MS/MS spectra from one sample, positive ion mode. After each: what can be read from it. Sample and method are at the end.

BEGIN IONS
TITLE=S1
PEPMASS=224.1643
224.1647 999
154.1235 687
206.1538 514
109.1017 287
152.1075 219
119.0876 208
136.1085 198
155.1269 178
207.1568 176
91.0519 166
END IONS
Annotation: The ion is C13H22NO2+. tR 348 s.

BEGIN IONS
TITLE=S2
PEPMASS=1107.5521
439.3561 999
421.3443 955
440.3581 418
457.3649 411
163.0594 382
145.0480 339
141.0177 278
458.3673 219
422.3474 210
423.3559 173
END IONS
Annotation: Tentatively CC1(C)CC2C3=CCC4C5(C)CCC(OC6OC(C(=O)O)C(O)C(O)C6OC6OC(CO)C(O)C(O)C6O)C(C)(CO)C5CCC4(C)C3(C)CCC2(C)C(OC2OCC(O)C(O)C2OC2OC(CO)C(O)C(O)C2O)C1O or a related isomer (C53H86O24, [M+H]+). tR 368 s.
Peak assignments: 141.0177 C6H5O4+; 163.0594 C6H11O5+; 421.3443 C30H45O+; 439.3561 C30H47O2+; 457.3649 C30H49O3+
Chance of each structure for C53H86O24 [M+H]+: Soyasaponin A2, CC1(C)CC2C3=CCC4C5(C)CCC(OC6OC(C(=O)O)C(O)C(O)C6OC6OC(CO)C(O)C(O)C6O)C(C)(CO)C5CCC4(C)C3(C)CCC2(C)C(OC2OCC(O)C(OC3OC(CO)C(O)C(O)C3O)C2O)C1O (0.30); CC1(C)CC2C3=CCC4C5(C)CCC(OC6OC(C(=O)O)C(O)C(O)C6OC6OC(CO)C(O)C(O)C6O)C(C)(CO)C5CCC4(C)C3(C)CCC2(C)C(OC2OCC(O)C(O)C2OC2OC(CO)C(O)C(O)C2O)C1O (0.15); CC1(C)CC2C3=CCC4C5(C)CCC(OC6OC(C(=O)O)C(O)C(O)C6OC6OC(CO)C(O)C(O)C6OC6OC(CO)C(O)C(O)C6O)C(C)(CO)C5CCC4(C)C3(C)CCC2(C)C(OC2OCC(O)C(O)C2O)C1O (0.10); none of these (0.45)

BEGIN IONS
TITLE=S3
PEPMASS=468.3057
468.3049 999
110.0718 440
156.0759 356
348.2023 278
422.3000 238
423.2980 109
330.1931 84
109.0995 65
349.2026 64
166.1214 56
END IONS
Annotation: Best ion formula, uncertain: C24H42N3O6+. Class: Carboxylic acids and derivatives. tR 315 s.
Peak assignments: 110.0718 C5H8N3+; 156.0759 C6H10N3O2+; 166.1214 C10H16NO+; 348.2023 C19H28N2O4+•; 349.2026 C23H27NO2+•; 422.3000 C23H40N3O4+ (CH2O2 lost); 468.3049 C24H42N3O6+ (precursor)
Chance of each structure for C24H41N3O6 [M+H]+: CCCCCCCCC1OOC(CCCCCCCC(=O)NC(Cc2cnc[nH]2)C(=O)O)O1 (in silico) (0.12); none of these (0.88)

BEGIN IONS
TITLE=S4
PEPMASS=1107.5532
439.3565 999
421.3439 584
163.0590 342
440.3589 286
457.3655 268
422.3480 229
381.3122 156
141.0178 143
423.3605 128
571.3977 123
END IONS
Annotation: Tentatively CC1(C)CC2C3=CCC4C5(C)CCC(OC6OC(C(=O)O)C(O)C(O)C6OC6OC(CO)C(O)C(O)C6O)C(C)(CO)C5CCC4(C)C3(C)CCC2(C)C(OC2OCC(O)C(O)C2OC2OC(CO)C(O)C(O)C2O)C1O or a related isomer (C53H86O24, [M+H]+). tR 363 s.
Peak assignments: 141.0178 C6H5O4+; 163.0590 C6H11O5+; 381.3122 C27H41O+; 421.3439 C30H45O+; 423.3605 C30H47O+; 439.3565 C30H47O2+; 457.3655 C30H49O3+
Chance of each structure for C53H86O24 [M+H]+: Soyasaponin A2, CC1(C)CC2C3=CCC4C5(C)CCC(OC6OC(C(=O)O)C(O)C(O)C6OC6OC(CO)C(O)C(O)C6O)C(C)(CO)C5CCC4(C)C3(C)CCC2(C)C(OC2OCC(O)C(OC3OC(CO)C(O)C(O)C3O)C2O)C1O (0.30); CC1(C)CC2C3=CCC4C5(C)CCC(OC6OC(C(=O)O)C(O)C(O)C6OC6OC(CO)C(O)C(O)C6O)C(C)(CO)C5CCC4(C)C3(C)CCC2(C)C(OC2OCC(O)C(O)C2OC2OC(CO)C(O)C(O)C2O)C1O (0.15); CC1(C)CC2C3=CCC4C5(C)CCC(OC6OC(C(=O)O)C(O)C(O)C6OC6OC(CO)C(O)C(O)C6OC6OC(CO)C(O)C(O)C6O)C(C)(CO)C5CCC4(C)C3(C)CCC2(C)C(OC2OCC(O)C(O)C2O)C1O (0.10); none of these (0.45)

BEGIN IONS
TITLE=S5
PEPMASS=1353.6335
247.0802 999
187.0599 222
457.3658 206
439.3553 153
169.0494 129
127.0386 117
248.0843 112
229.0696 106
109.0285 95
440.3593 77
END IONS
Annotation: Best ion formula, uncertain: C63H101O31+. tR 335 s.
Peak assignments: 109.0285 C6H5O2+; 127.0386 C6H7O3+; 169.0494 C8H9O4+; 187.0599 C8H11O5+; 229.0696 C10H13O6+; 247.0802 C10H15O7+; 439.3553 C30H47O2+; 457.3658 C30H49O3+

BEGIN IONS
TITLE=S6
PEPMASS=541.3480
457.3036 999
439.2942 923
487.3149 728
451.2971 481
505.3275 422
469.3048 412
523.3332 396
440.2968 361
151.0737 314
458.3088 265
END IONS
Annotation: C28H49N2O8+; most likely C28H48N2O8 as [M+H]+. No structure assigned. tR 376 s.
Peak assignments: 439.2942 C27H39N2O3+; 457.3036 C27H41N2O4+ (CH8O4 lost); 469.3048 C28H41N2O4+ (H8O4 lost); 487.3149 C28H43N2O5+ (3 H2O lost); 505.3275 C28H45N2O6+ (2 H2O lost)

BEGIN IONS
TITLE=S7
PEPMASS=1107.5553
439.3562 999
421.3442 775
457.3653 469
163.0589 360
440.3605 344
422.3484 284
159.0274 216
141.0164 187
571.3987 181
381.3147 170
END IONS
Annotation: Tentatively CC1(C)CC2C3=CCC4C5(C)CCC(OC6OC(C(=O)O)C(O)C(O)C6OC6OC(CO)C(O)C(O)C6O)C(C)(CO)C5CCC4(C)C3(C)CCC2(C)C(OC2OCC(O)C(O)C2OC2OC(CO)C(O)C(O)C2O)C1O or a related isomer (C53H86O24, [M+H]+). tR 314 s.
Peak assignments: 159.0274 C6H7O5+; 163.0589 C6H11O5+; 381.3147 C27H41O+; 421.3442 C30H45O+; 439.3562 C30H47O2+; 457.3653 C30H49O3+
Chance of each structure for C53H86O24 [M+H]+: Soyasaponin A2, CC1(C)CC2C3=CCC4C5(C)CCC(OC6OC(C(=O)O)C(O)C(O)C6OC6OC(CO)C(O)C(O)C6O)C(C)(CO)C5CCC4(C)C3(C)CCC2(C)C(OC2OCC(O)C(OC3OC(CO)C(O)C(O)C3O)C2O)C1O (0.30); CC1(C)CC2C3=CCC4C5(C)CCC(OC6OC(C(=O)O)C(O)C(O)C6OC6OC(CO)C(O)C(O)C6O)C(C)(CO)C5CCC4(C)C3(C)CCC2(C)C(OC2OCC(O)C(O)C2OC2OC(CO)C(O)C(O)C2O)C1O (0.15); CC1(C)CC2C3=CCC4C5(C)CCC(OC6OC(C(=O)O)C(O)C(O)C6OC6OC(CO)C(O)C(O)C6OC6OC(CO)C(O)C(O)C6O)C(C)(CO)C5CCC4(C)C3(C)CCC2(C)C(OC2OCC(O)C(O)C2O)C1O (0.10); none of these (0.45)

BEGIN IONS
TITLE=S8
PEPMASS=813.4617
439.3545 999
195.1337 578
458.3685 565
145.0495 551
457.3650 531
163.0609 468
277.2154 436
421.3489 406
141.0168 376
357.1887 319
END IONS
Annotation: Best ion formula, uncertain: C42H69O15+. tR 326 s.

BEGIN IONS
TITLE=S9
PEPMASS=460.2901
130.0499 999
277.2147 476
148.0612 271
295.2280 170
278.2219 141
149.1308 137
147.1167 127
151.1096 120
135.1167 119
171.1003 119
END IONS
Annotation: Best ion formula, uncertain: C23H42NO8+. tR 333 s.
Peak assignments: 135.1167 C10H15+; 147.1167 C11H15+; 171.1003 C9H15O3+; 277.2147 C18H29O2+; 278.2219 C18H30O2+•; 295.2280 C21H29N+•

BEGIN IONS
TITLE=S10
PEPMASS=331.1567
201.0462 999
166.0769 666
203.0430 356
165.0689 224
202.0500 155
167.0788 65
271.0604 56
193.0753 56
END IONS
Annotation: [M+H]+ of C19H23ClN2O, probably 2-[4-[(4-chlorophenyl)-phenylmethyl]piperazin-1-yl]ethanol, OCCN1CCN(C(c2ccccc2)c2ccc(Cl)cc2)CC1. Class: Benzene and substituted derivatives. tR 352 s.
Peak assignments: 165.0689 C13H9+; 166.0769 C13H10+•; 201.0462 C13H10Cl+ from *C(c1ccccc1)c1ccc(Cl)cc1
Chance of each structure for C19H23ClN2O [M+H]+: 2-[4-[(4-chlorophenyl)-phenylmethyl]piperazin-1-yl]ethanol, OCCN1CCN(C(c2ccccc2)c2ccc(Cl)cc2)CC1 (0.73); none of these (0.27)

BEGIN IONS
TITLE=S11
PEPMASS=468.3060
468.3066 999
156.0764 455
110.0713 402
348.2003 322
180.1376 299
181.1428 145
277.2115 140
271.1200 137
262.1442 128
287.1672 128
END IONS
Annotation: Best ion formula, uncertain: C24H42N3O6+. This scan alone may not settle the call. tR 319 s.
Peak assignments: 110.0713 C5H8N3+; 156.0764 C6H10N3O2+; 180.1376 C11H18NO+; 262.1442 C15H20NO3+; 277.2115 C13H29N2O4+; 468.3066 C24H42N3O6+ (precursor)

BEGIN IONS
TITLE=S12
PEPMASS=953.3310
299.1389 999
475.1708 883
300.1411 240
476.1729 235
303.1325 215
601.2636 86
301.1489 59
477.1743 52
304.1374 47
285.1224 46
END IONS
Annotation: C45H53N4O19+; most likely C45H52N4O19 as [M+H]+. No structure assigned. tR 354 s.
Peak assignments: 285.1224 C16H17N2O3+; 299.1389 C17H19N2O3+; 303.1325 C16H19N2O4+; 475.1708 C23H27N2O9+

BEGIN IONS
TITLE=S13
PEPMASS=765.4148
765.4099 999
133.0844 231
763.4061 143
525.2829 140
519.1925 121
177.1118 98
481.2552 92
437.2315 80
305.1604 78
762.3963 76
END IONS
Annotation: Formula: undetermined. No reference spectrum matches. tR 309 s.

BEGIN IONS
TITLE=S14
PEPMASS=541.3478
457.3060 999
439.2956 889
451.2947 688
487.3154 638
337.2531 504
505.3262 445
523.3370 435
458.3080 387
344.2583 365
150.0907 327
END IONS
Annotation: C28H49N2O8+; most likely C28H48N2O8 as [M+H]+. No structure assigned. tR 377 s.
Peak assignments: 150.0907 C9H12NO+; 344.2583 C22H34NO2+; 439.2956 C27H39N2O3+; 451.2947 C28H39N2O3+ (H10O5 lost); 457.3060 C27H41N2O4+ (CH8O4 lost); 487.3154 C28H43N2O5+ (3 H2O lost); 505.3262 C28H45N2O6+ (2 H2O lost); 523.3370 C28H47N2O7+ (H2O lost)

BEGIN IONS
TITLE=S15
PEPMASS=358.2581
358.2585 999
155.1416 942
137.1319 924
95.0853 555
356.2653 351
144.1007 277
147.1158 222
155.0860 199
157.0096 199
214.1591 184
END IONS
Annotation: Best ion formula, uncertain: C19H36NO5+. This scan alone may not settle the call. tR 362 s.

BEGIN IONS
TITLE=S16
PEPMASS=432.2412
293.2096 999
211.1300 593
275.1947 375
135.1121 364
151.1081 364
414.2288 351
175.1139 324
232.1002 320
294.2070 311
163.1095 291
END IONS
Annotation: Neutral losses: H2O to 414.2288. Low-mass fragments fit 135.1121 C5H15N2O2+. Formula: undetermined. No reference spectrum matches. tR 328 s.

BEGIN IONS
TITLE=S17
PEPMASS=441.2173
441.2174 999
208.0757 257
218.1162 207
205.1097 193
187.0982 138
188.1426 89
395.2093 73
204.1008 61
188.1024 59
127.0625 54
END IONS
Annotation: C28H29N2O3+; most likely C28H28N2O3 as [M+H]+. No structure assigned. tR 342 s.
Peak assignments: 187.0982 C12H13NO+•; 188.1426 C13H18N+; 204.1008 C12H14NO2+; 205.1097 C12H15NO2+•; 208.0757 C14H10NO+; 218.1162 C13H16NO2+; 395.2093 C27H27N2O+ (CH2O2 lost); 441.2174 C28H29N2O3+ (precursor)

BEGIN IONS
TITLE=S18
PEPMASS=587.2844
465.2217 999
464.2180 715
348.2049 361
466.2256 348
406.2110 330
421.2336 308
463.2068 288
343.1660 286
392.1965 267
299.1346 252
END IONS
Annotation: C33H39N4O6+; most likely C33H38N4O6 as [M+H]+. No structure assigned. tR 370 s.
Peak assignments: 299.1346 C12H19N4O5+; 343.1660 C19H23N2O4+; 348.2049 C22H26N3O+; 392.1965 C23H26N3O3+; 406.2110 C24H28N3O3+; 421.2336 C22H33N2O6+; 463.2068 C26H29N3O5+•; 464.2180 C26H30N3O5+
Chance of each structure for C33H38N4O6 [M+H]+: C=CC1=C(C)C(Cc2[nH]c(C=c3[nH]c(=CC4=NC(=O)C(C)C4=CC)c(C)c3CCC(=O)O)c(CCC(=O)O)c2C)NC1=O (0.22); none of these (0.78)

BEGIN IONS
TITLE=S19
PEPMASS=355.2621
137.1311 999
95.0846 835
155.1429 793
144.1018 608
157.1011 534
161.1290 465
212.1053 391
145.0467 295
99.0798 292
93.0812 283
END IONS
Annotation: Best ion formula, uncertain: C24H35O2+. Much of the strong signal is not assigned to this ion. tR 369 s.

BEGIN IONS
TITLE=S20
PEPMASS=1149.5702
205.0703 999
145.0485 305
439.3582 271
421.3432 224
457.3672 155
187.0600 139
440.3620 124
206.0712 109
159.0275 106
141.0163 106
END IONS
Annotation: Tentatively CC(=O)OC1C(OC2OC(C)C(O)C(O)C2O)C(C)(C)CC2C3=CCC4C5(C)CCC(OC6OC(C(=O)O)C(O)C(OC7OC(CO)C(O)C7O)C6OC6OC(CO)C(O)C(O)C6O)C(C)(C)C5CCC4(C)C3(C)CC(O)C21CO or a related isomer (C55H88O25, [M+H]+). tR 325 s.
Peak assignments: 145.0485 C6H9O4+; 159.0275 C6H7O5+; 187.0600 C8H11O5+; 205.0703 C8H13O6+; 421.3432 C30H45O+; 439.3582 C30H47O2+; 457.3672 C30H49O3+

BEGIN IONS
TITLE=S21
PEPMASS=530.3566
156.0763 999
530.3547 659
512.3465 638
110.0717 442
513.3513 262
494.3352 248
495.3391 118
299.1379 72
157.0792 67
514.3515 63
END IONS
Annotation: [M+H]+ of C30H47N3O5; probably His-DCA, CC(CCC(=O)NC(Cc1cnc[nH]1)C(=O)O)C1CCC2C3CCC4CC(O)CCC4(C)C3CC(O)C12C or a near isomer. Class: Steroids and steroid derivatives. tR 373 s.
Peak assignments: 110.0717 C5H8N3+; 156.0763 C6H10N3O2+; 299.1379 C17H19N2O3+; 494.3352 C30H44N3O3+ (2 H2O lost); 512.3465 C30H46N3O4+ (H2O lost); 530.3547 C30H48N3O5+ (precursor)

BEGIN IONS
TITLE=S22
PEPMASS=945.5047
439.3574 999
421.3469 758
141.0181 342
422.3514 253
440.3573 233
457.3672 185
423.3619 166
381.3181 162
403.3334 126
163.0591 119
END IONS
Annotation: Tentatively CC1(C)CC2C3=CCC4C5(C)CCC(OC6OC(C(=O)O)C(O)C(O)C6OC6OC(CO)C(O)C(O)C6O)C(C)(CO)C5CCC4(C)C3(C)CCC2(C)C(O)C1OC1OCC(O)C(O)C1O or a related isomer (C47H76O19, [M+H]+). tR 325 s.
Peak assignments: 141.0181 C6H5O4+; 163.0591 C6H11O5+; 403.3334 C30H43+; 421.3469 C30H45O+; 423.3619 C30H47O+; 439.3574 C30H47O2+; 457.3672 C30H49O3+
Chance of each structure for C47H76O19 [M+H]+: Kudzusaponin SA2, CC1(C)CC2C3=CCC4C5(C)CCC(OC6OC(C(=O)O)C(O)C(O)C6OC6OC(CO)C(O)C(O)C6O)C(C)(CO)C5CCC4(C)C3(C)CCC2(C)C(OC2OCC(O)C(O)C2O)C1O (0.20); CC1(C)CC2C3=CCC4C5(C)CCC(OC6OC(C(=O)O)C(O)C(O)C6OC6OC(CO)C(O)C(O)C6O)C(C)(CO)C5CCC4(C)C3(C)CCC2(C)C(O)C1OC1OCC(O)C(O)C1O (0.03); none of these (0.77)

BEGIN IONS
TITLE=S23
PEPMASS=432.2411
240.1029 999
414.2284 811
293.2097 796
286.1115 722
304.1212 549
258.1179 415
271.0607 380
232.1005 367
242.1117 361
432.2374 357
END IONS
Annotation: Neutral losses: H2O to 414.2284. Formula: undetermined. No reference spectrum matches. tR 349 s.

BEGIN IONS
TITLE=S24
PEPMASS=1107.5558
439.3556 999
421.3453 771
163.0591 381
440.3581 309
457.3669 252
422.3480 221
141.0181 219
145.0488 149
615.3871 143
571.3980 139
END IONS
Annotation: Tentatively CC1(C)CC2C3=CCC4C5(C)CCC(OC6OC(C(=O)O)C(O)C(O)C6OC6OC(CO)C(O)C(O)C6O)C(C)(CO)C5CCC4(C)C3(C)CCC2(C)C(OC2OCC(O)C(O)C2OC2OC(CO)C(O)C(O)C2O)C1O or a related isomer (C53H86O24, [M+H]+). tR 312 s.
Peak assignments: 141.0181 C6H5O4+; 145.0488 C6H9O4+; 163.0591 C6H11O5+; 421.3453 C30H45O+; 439.3556 C30H47O2+; 457.3669 C30H49O3+; 615.3871 C36H55O8+
Chance of each structure for C53H86O24 [M+H]+: Soyasaponin A2, CC1(C)CC2C3=CCC4C5(C)CCC(OC6OC(C(=O)O)C(O)C(O)C6OC6OC(CO)C(O)C(O)C6O)C(C)(CO)C5CCC4(C)C3(C)CCC2(C)C(OC2OCC(O)C(OC3OC(CO)C(O)C(O)C3O)C2O)C1O (0.30); CC1(C)CC2C3=CCC4C5(C)CCC(OC6OC(C(=O)O)C(O)C(O)C6OC6OC(CO)C(O)C(O)C6O)C(C)(CO)C5CCC4(C)C3(C)CCC2(C)C(OC2OCC(O)C(O)C2OC2OC(CO)C(O)C(O)C2O)C1O (0.15); CC1(C)CC2C3=CCC4C5(C)CCC(OC6OC(C(=O)O)C(O)C(O)C6OC6OC(CO)C(O)C(O)C6OC6OC(CO)C(O)C(O)C6O)C(C)(CO)C5CCC4(C)C3(C)CCC2(C)C(OC2OCC(O)C(O)C2O)C1O (0.10); none of these (0.45)

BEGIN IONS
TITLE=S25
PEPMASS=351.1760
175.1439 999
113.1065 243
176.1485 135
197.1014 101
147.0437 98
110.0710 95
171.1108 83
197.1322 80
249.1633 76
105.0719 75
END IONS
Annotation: Best ion formula, uncertain: C14H27N2O8+. tR 333 s.
Peak assignments: 113.1065 C6H13N2+; 147.0437 C9H7O2+; 175.1439 C8H19N2O2+; 197.1014 C7H17O6+
Chance of each structure for C14H26N2O8 [M+H]+: O=C(O)C1OC(OCCOCCN2CCNCC2)C(O)C(O)C1O (in silico) (0.12); CCCCN(CCCCOC1OC(C(=O)O)C(O)C(O)C1O)N=O (0.04); none of these (0.84)

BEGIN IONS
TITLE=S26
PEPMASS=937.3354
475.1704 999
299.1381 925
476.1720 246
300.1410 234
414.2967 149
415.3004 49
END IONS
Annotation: Tentatively Bilirubin diglucuronide, C=CC1=C(C)C(=Cc2[nH]c(Cc3[nH]c(C=C4NC(=O)C(C)=C4C=C)c(C)c3CCC(=O)OC3OC(C(=O)O)C(O)C(O)C3O)c(CCC(=O)OC3OC(C(=O)O)C(O)C(O)C3O)c2C)NC1=O or a related isomer (C45H52N4O18, [M+H]+). Class: Tetrapyrroles and derivatives. tR 386 s.
Peak assignments: 299.1381 C17H19N2O3+
Chance of each structure for C45H52N4O18 [M+H]+: Bilirubin diglucuronide, C=CC1=C(C)C(=Cc2[nH]c(Cc3[nH]c(C=C4NC(=O)C(C)=C4C=C)c(C)c3CCC(=O)OC3OC(C(=O)O)C(O)C(O)C3O)c(CCC(=O)OC3OC(C(=O)O)C(O)C(O)C3O)c2C)NC1=O (0.30); C=CC1=C(C)C(OC(=O)C2OC(O)C(O)C(O)C2O)=NC1=Cc1[nH]c(Cc2[nH]c(C=C3N=C(OC(=O)C4OC(O)C(O)C(O)C4O)C(C=C)=C3C)c(C)c2CCC(=O)O)c(CCC(=O)O)c1C (0.04); none of these (0.66)

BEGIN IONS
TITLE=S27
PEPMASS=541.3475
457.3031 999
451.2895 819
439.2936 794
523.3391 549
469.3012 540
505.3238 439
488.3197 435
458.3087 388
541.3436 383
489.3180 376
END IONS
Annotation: Best ion formula, uncertain: C28H49N2O8+. This scan alone may not settle the call. tR 373 s.
Peak assignments: 439.2936 C27H39N2O3+; 451.2895 C25H41NO6+•; 457.3031 C27H41N2O4+ (CH8O4 lost); 469.3012 C25H43NO7+•; 488.3197 C25H46NO8+ (C3H3N lost); 489.3180 C24H45N2O8+ (C4H4 lost); 505.3238 C28H45N2O6+ (2 H2O lost); 523.3391 C28H47N2O7+ (H2O lost); 541.3436 C28H49N2O8+ (precursor)

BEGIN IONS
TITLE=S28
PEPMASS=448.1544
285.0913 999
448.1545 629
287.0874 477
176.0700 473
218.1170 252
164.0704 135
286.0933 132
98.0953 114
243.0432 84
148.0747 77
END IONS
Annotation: [M+H]+ of C23H27Cl2N3O2, probably Aripiprazole, O=C1CCc2ccc(OCCCCN3CCN(c4cccc(Cl)c4Cl)CC3)cc2N1. Class: Diazinanes. tR 371 s.
Peak assignments: 98.0953 C6H12N+; 148.0747 C9H10NO+ from *c1ccc2c(c1)NC(=O)CC2; 164.0704 C9H10NO2+ from *Oc1ccc2c(c1)NC(=O)CC2; 176.0700 C10H10NO2+ from *COc1ccc2c(c1)NC(=O)CC2; 218.1170 C13H16NO2+ from *CCCCOc1ccc2c(c1)NC(=O)CC2; 285.0913 C14H19Cl2N2+ from *CCCCN1CCN(c2cccc(Cl)c2Cl)CC1; 448.1545 C23H28Cl2N3O2+ (precursor)
Chance of each structure for C23H27Cl2N3O2 [M+H]+: Aripiprazole, O=C1CCc2ccc(OCCCCN3CCN(c4cccc(Cl)c4Cl)CC3)cc2N1 (0.87); none of these (0.13)

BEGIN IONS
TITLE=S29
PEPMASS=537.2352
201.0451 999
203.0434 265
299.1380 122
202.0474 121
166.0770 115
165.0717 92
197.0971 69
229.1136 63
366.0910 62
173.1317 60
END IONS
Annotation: Best ion formula, uncertain: C27H38ClN2O7+. tR 330 s.
Peak assignments: 166.0770 C13H10+•; 173.1317 C13H17+; 203.0434 C4H12ClN2O5+; 299.1380 C17H19N2O3+
Chance of each structure for C27H37ClN2O7 [M+H]+: OCC1OC(OCCOCCN2CCN(C(c3ccccc3)c3ccc(Cl)cc3)CC2)C(O)C(O)C1O (in silico) (0.12); OCC1(OCCOCCN2CCN(C(c3ccccc3)c3ccc(Cl)cc3)CC2)OCC(O)C(O)C1O (0.07); OCC1OC(CO)(OCCOCCN2CCN(C(c3ccccc3)c3ccc(Cl)cc3)CC2)C(O)C1O (0.05); none of these (0.76)

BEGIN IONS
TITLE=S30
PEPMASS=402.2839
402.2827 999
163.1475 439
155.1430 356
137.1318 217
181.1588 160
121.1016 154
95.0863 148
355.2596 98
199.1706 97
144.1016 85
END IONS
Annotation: C21H40NO6+; most likely C21H39NO6 as [M+H]+. No structure assigned. tR 359 s.
Peak assignments: 95.0863 C7H11+; 121.1016 C9H13+; 137.1318 C10H17+; 144.1016 C7H14NO2+; 155.1430 C10H19O+; 163.1475 C12H19+; 181.1588 C12H21O+; 402.2827 C21H40NO6+ (precursor)

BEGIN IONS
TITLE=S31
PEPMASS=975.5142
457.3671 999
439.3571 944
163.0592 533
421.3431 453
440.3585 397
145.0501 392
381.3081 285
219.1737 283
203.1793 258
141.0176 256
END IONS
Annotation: C48H79O20+; most likely C48H78O20 as [M+H]+. No structure assigned. tR 312 s.
Peak assignments: 141.0176 C6H5O4+; 145.0501 C6H9O4+; 163.0592 C6H11O5+; 203.1793 C15H23+; 219.1737 C15H23O+; 421.3431 C30H45O+; 439.3571 C30H47O2+; 457.3671 C30H49O3+

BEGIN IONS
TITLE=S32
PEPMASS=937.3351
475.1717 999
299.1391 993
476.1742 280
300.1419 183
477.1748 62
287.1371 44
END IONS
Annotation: Tentatively Bilirubin diglucuronide, C=CC1=C(C)C(=Cc2[nH]c(Cc3[nH]c(C=C4NC(=O)C(C)=C4C=C)c(C)c3CCC(=O)OC3OC(C(=O)O)C(O)C(O)C3O)c(CCC(=O)OC3OC(C(=O)O)C(O)C(O)C3O)c2C)NC1=O or a related isomer (C45H52N4O18, [M+H]+). Class: Tetrapyrroles and derivatives. tR 384 s.
Peak assignments: 287.1371 C16H19N2O3+; 299.1391 C17H19N2O3+
Chance of each structure for C45H52N4O18 [M+H]+: Bilirubin diglucuronide, C=CC1=C(C)C(=Cc2[nH]c(Cc3[nH]c(C=C4NC(=O)C(C)=C4C=C)c(C)c3CCC(=O)OC3OC(C(=O)O)C(O)C(O)C3O)c(CCC(=O)OC3OC(C(=O)O)C(O)C(O)C3O)c2C)NC1=O (0.30); C=CC1=C(C)C(OC(=O)C2OC(O)C(O)C(O)C2O)=NC1=Cc1[nH]c(Cc2[nH]c(C=C3N=C(OC(=O)C4OC(O)C(O)C(O)C4O)C(C=C)=C3C)c(C)c2CCC(=O)O)c(CCC(=O)O)c1C (0.04); none of these (0.66)

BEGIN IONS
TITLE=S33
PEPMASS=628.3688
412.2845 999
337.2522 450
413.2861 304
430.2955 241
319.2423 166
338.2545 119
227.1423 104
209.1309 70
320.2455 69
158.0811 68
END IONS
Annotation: C32H54NO11+; most likely C32H53NO11 as [M+H]+. No structure assigned. tR 356 s.

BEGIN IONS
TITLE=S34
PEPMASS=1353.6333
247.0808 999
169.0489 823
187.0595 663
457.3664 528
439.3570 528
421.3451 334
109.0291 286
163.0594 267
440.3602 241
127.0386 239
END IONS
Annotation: C63H101O31+; most likely C63H100O31 as [M+H]+. No structure assigned. tR 345 s.
Peak assignments: 109.0291 C6H5O2+; 127.0386 C6H7O3+; 163.0594 C6H11O5+; 169.0489 C8H9O4+; 187.0595 C8H11O5+; 247.0808 C10H15O7+; 421.3451 C30H45O+; 439.3570 C30H47O2+; 457.3664 C30H49O3+
Chance of each structure for C63H100O31 [M+H]+: CC(=O)OCC1OC(OC2C(O)COC(OC3C(O)C(C)(C)CC4C5=CCC6C7(C)CCC(OC8OC(C(=O)O)C(O)C(O)C8OC8OC(CO)C(O)C(O)C8OC8OC(CO)C(O)C(O)C8O)C(C)(CO)C7CCC6(C)C5(C)CCC43C)C2O)C(O)C(O)C1OC(C)=O (in silico) (0.07); CC(=O)OCC1OC(OC2C(O)COC(OC3C(O)C(C)(C)CC4C5=CCC6C7(C)CCC(OC8OC(C(=O)O)C(O)C(O)C8OC8OC(CO)C(O)C(O)C8OC8OC(CO)C(O)C(O)C8O)C(C)(CO)C7CCC6(C)C5(C)CCC43C)C2O)C(O)C(OC(C)=O)C1O (in silico) (0.05); none of these (0.88)

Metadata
The study covers: Homo sapiens, Rattus norvegicus
Acquired on: maXis
Preparation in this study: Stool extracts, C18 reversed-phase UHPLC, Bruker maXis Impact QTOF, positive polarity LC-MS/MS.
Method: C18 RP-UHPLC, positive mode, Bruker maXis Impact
Material: stool
Study: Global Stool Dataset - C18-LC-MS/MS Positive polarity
